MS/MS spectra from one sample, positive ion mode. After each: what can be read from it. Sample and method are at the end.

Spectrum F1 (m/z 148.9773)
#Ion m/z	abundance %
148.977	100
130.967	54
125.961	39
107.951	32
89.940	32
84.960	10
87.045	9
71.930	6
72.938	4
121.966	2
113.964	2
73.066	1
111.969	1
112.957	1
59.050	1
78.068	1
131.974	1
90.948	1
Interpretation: Reads as iron adduct ion (FeC2H7NO3+). tR 0.4 min.

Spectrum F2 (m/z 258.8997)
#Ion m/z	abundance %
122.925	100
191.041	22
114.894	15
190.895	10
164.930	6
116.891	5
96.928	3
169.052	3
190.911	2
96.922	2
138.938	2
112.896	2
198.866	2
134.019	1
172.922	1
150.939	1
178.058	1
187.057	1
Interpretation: Likely inorganic or metal-containing ion. tR 0.8 min.

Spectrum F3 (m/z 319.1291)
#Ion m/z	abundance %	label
166.050	100	C8H8NO3+
154.086	65	C8H12NO2+
137.060	62	C8H9O2+
138.056	2
Interpretation: Tentative composition C16H19N2O5+. tR 1.1 min.
Candidates for C16H18N2O5 [M+H]+, with the chance of each: 0.13 O=C(CCNC(=O)c1ccco1)NCCc1ccc(O)c(O)c1; 0.87 none of these

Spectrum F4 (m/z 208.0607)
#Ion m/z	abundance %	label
208.061	100	C10H10NO4+ (precursor)
162.055	49	C9H8NO2+ loss of CH2O2
84.960	13
144.102	13
180.066	12	C9H10NO3+ loss of CO
149.027	11
143.997	9
125.986	6
86.061	4
122.020	3
144.028	2
190.086	2
102.971	2
58.066	2
144.066	1
190.035	1
134.060	1
103.021	1
Interpretation: Tentative composition C10H10NO4+. tR 1.0 min.

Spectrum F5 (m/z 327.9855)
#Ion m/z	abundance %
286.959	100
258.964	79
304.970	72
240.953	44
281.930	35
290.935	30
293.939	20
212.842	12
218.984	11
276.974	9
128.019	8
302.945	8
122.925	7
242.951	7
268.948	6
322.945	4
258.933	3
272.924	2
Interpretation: Likely inorganic or metal-containing ion. tR 0.7 min.

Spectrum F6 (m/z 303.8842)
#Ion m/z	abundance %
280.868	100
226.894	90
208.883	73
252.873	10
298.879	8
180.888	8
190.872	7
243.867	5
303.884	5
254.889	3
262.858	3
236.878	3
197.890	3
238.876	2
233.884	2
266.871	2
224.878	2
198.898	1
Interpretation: Likely inorganic or metal-containing ion. tR 0.2 min.

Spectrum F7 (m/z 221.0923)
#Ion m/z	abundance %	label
175.087	100	C10H11N2O+ loss of CH2O2
158.060	34	C10H8NO+ loss of CH5NO2
130.065	18	C9H8N+ loss of C2H5NO3
221.092	14	C11H13N2O3+ (precursor)
148.977	10
157.076	9	C10H9N2+ loss of CH2O2 + H2O
128.951	7
132.044	6	C8H6NO+ loss of C3H7NO2
204.066	6	C11H10NO3+ loss of NH3
203.082	5	C11H11N2O2+ loss of H2O
130.967	5
146.962	4
174.992	4
197.992	3
179.981	3
186.055	3
193.002	3
176.071	2
Interpretation: [M+H]+ of C11H12N2O3; best candidate, uncertain: Oxindolylalanine, NC(CC1C(=O)Nc2ccccc21)C(=O)O. Likely class: Indoles and derivatives. tR 1.2 min.
Candidates for C11H12N2O3 [M+H]+, with the chance of each: 0.63 Oxindolylalanine, NC(CC1C(=O)Nc2ccccc21)C(=O)O; 0.04 O=C(O)C1CC2c3ccccc3NOC2N1; 0.04 2-(3-amino-2-oxo-3,4-dihydro-1H-quinolin-4-yl)acetic acid, NC1C(=O)Nc2ccccc2C1CC(=O)O; 0.03 O=C(O)C1CC2(O)c3ccccc3NC2N1; 0.26 none of these

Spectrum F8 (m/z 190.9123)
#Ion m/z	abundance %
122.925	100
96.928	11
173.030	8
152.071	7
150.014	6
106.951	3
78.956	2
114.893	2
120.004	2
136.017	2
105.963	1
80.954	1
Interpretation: Reads as salt cluster ion (C2H2O4NaK2+). tR 0.8 min.

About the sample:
Species: Piper nigrum
Acquired on: Q Exactive
Study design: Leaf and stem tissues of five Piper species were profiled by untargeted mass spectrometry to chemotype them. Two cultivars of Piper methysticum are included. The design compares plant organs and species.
This injection: material: leaf
Data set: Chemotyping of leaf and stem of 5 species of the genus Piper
